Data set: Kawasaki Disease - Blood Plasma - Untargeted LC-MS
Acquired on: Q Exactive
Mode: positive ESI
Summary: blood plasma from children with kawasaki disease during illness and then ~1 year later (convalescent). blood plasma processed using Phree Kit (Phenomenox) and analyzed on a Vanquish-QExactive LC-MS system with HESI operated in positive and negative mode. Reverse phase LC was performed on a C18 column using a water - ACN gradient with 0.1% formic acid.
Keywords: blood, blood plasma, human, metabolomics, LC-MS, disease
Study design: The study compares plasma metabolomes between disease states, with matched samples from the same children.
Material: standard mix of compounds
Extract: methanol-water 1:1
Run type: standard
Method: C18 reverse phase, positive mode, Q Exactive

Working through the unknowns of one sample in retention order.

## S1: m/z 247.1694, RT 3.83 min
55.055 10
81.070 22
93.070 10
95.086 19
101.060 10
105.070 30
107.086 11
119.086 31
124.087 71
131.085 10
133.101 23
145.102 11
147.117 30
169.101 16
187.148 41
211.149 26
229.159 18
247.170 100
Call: Ion formula C16H23O2+; adduct and structure open. (p = 1.00).
Peaks: 55.055 C4H7+ (loss of C12H16O2); 81.070 C6H9+ (loss of C10H14O2); 93.070 C7H9+ (loss of C9H14O2); 95.086 C7H11+ (loss of C9H12O2); 101.060 C5H9O2+ (loss of C11H14); 105.070 C8H9+ (loss of C8H14O2); 107.086 C8H11+ (loss of C8H12O2); 119.086 C9H11+ (loss of C7H12O2); 131.085 C10H11+ (loss of C6H12O2); 133.101 C10H13+ (loss of C6H10O2); 145.102 C11H13+ (loss of C5H10O2); 169.101 C13H13+ (loss of C3H10O2); 187.148 C14H19+ (loss of C2H4O2); 211.149 C16H19+ (loss of 2 H2O); 229.159 C16H21O+ (loss of H2O); 247.170 precursor

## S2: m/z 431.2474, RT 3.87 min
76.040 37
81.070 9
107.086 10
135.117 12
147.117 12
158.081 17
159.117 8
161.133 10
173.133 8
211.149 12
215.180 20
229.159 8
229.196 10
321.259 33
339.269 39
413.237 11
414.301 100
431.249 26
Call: Precursor loses H2O to 413.237. Small ions: 173.133 C13H17+, 161.133 C12H17+, 159.117 C12H15+, 158.081 C7H12NO3+, 107.086 C8H11+, 81.070 C6H9+, 76.040 C2H6NO2+.

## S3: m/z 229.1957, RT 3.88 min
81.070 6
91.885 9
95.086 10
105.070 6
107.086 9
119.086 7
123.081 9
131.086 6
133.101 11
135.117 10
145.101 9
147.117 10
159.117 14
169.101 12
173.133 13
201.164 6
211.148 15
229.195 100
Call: Ion formula C17H25+; adduct and structure open. May be an in-source fragment. (p = 0.99).
Peaks: 81.070 C6H9+ (loss of C11H16); 95.086 C7H11+ (loss of C10H14); 105.070 C8H9+ (loss of C9H16); 107.086 C8H11+ (loss of C9H14); 119.086 C9H11+ (loss of C8H14); 131.086 C10H11+ (loss of C7H14); 133.101 C10H13+ (loss of C7H12); 145.101 C11H13+ (loss of C6H12); 159.117 C12H15+ (loss of C5H10); 173.133 C13H17+ (loss of C4H8); 201.164 C15H21+ (loss of C2H4); 229.195 precursor

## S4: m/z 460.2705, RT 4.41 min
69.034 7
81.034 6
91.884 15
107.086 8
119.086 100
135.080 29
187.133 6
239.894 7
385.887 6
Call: Small ions: 135.080 C9H11O+, 119.086 C9H11+, 107.086 C8H11+, 81.034 C5H5O+, 69.034 C4H5O+. Tentative formulas, best first: C26H38NO6+ 0.49. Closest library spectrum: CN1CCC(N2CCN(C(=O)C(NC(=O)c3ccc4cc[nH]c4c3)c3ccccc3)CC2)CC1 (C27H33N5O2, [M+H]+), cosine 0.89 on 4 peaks; too weak to name it.

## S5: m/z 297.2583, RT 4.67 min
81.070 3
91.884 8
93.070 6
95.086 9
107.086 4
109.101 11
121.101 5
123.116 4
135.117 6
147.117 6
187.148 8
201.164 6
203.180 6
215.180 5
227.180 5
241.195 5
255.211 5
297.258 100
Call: Best ion formula, uncertain: C22H33+. (p = 0.64).
Peaks: 81.070 C6H9+; 93.070 C7H9+; 95.086 C7H11+; 107.086 C8H11+ (loss of C14H22); 109.101 C8H13+ (loss of C14H20); 123.116 C9H15+ (loss of C13H18); 187.148 C14H19+ (loss of C8H14); 201.164 C15H21+ (loss of C7H12); 203.180 C15H23+ (loss of C7H10); 215.180 C16H23+ (loss of C6H10); 227.180 C17H23+ (loss of C5H10); 241.195 C18H25+ (loss of C4H8); 255.211 C19H27+ (loss of C3H6); 297.258 precursor
Possible structures for C22H32 [M+H]+ (probability): C=CC1CCC2C3CCC4=CC(C)C=CC4(C)C3CCC12C (0.08); CCC12C=C1CC1C3CCC4=CCCCC4(C)C3CCC12C (0.03); C=CCC1CCC2C3CCC4=CCC=CC4(C)C3CCC12C (0.03); something else (0.86)

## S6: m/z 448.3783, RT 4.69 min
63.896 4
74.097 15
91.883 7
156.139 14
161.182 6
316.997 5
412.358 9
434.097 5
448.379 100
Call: Likely formula C28H49NO3 ([M+H]+, ion C28H50NO3+). Class: Steroids and steroid derivatives. (p = 0.74).
Peaks: 74.097 C4H12N+; 156.139 C9H18NO+; 412.358 C28H46NO+ (loss of 2 H2O); 448.379 precursor
Possible structures for C28H49NO3 [M+H]+ (probability): CCCCNC(=O)CCC(C)C1CCC2C3C(O)CC4CC(O)CCC4(C)C3CCC12C (0.38); CC(C)CNC(=O)CCC(C)C1CCC2C3CC(O)C4CC(O)CCC4(C)C3CCC12C (in silico) (0.05); Chenodeoxycholyl Isobutylamine, CC(C)CNC(=O)CCC(C)C1CCC2C3C(O)CC4CC(O)CCC4(C)C3CCC12C (0.05); CCN(CC)C(=O)CCC(C)C1CCC2C3C(O)CC4CC(O)CCC4(C)C3CCC12C (0.05); CCN(CC)C(=O)CCC(C)C1CCC2C3CCC4CC(O)CCC4(C)C3CC(O)C12C (0.04); something else (0.43)

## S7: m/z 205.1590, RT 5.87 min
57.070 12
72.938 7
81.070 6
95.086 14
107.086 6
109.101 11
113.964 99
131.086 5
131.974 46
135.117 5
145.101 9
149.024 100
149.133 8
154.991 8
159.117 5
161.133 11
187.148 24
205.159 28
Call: Ion formula C14H21O+; adduct and structure open. Much of the strong signal is not assigned to this ion.

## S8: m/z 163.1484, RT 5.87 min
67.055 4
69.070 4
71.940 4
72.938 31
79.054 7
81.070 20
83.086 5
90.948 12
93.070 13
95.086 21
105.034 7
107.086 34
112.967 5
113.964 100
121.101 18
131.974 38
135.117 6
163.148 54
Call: Ion formula C12H19+; adduct and structure open. This scan alone may not settle the call. Much of the strong signal is not assigned to this ion.
